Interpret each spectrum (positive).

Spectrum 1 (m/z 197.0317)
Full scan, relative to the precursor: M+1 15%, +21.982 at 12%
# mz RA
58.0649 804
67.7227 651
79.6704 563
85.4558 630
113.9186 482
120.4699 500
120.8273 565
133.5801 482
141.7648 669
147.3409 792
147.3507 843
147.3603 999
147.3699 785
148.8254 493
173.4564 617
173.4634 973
Ion formula C6H10KN2O3+; adduct and structure open. This ion alone may not settle the call. Some main peaks are unassigned, so the spectrum may be mixed. It comes off at 607 s. CE 35.

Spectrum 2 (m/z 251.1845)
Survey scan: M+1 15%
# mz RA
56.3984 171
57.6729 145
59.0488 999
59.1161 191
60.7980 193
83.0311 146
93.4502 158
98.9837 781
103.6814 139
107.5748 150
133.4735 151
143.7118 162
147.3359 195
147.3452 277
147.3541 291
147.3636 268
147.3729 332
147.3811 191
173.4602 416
Tentative composition C12H27O5+. Some main peaks are unassigned, so the spectrum may be mixed. It comes off at 604 s. CE 35.

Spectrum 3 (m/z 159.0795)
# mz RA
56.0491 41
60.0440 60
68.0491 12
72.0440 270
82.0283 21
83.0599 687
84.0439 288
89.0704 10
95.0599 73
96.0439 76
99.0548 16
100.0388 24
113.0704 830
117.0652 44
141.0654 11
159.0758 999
No confident formula. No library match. The spectrum may be mixed. It comes off at 605 s. CE 35.

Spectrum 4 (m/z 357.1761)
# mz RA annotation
68.0699 321
70.0648 845 C4H8N+
86.0596 530 C4H8NO+
90.9762 740
163.8574 257
187.1068 999 C8H15N2O3+
220.9335 476
357.1781 372 C15H25N4O6+ precursor
Likely formula C15H24N4O6 ([M+H]+, ion C15H25N4O6+). A better scan would help confirm this. (p = 0.93) The spectrum may be mixed. It comes off at 600 s. CE 35.
Candidates for C15H24N4O6 [M+H]+, with the chance of each: CC(NC(=O)C1CCCN1C(=O)CNC(=O)C1CC(O)CN1)C(=O)O (in silico), p=0.16; none of these, p=0.84

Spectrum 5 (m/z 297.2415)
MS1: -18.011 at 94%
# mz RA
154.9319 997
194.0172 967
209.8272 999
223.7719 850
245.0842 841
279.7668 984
Ion formula C18H33O3+; adduct and structure open. A better scan would help confirm this. Some main peaks are unassigned, so the spectrum may be mixed. It comes off at 608 s. CE 35.

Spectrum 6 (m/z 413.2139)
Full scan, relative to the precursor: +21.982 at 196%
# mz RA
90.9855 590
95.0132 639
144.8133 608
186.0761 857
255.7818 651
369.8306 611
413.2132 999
Tentative composition C17H29N6O6+. A better scan would help confirm this. It comes off at 603 s. CE 35.

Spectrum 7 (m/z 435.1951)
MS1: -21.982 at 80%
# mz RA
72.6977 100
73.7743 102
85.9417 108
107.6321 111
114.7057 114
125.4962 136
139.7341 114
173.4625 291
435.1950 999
Tentative composition C17H28N6NaO6+. This ion alone may not settle the call. It comes off at 602 s. CE 35.

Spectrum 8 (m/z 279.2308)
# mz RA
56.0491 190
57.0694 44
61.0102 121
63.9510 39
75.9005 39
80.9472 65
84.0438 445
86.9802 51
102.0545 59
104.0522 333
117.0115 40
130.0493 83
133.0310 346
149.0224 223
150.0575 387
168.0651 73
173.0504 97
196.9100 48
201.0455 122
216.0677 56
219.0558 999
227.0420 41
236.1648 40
Ion formula C18H31O2+; adduct and structure open. A better scan would help confirm this. Some main peaks are unassigned, so the spectrum may be mixed. The spectrum may be mixed. It comes off at 602 s. CE 35.

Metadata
Organism or sample type: Homo sapiens
Acquired on: Obitrap ID-X Tribrid
Clinical group: deceased body donor
Time: 219 days post-mortem
Method: HILIC, positive ESI, metabolomics
Material: tibial bone
Decomposition stage: Skeletonised
Study: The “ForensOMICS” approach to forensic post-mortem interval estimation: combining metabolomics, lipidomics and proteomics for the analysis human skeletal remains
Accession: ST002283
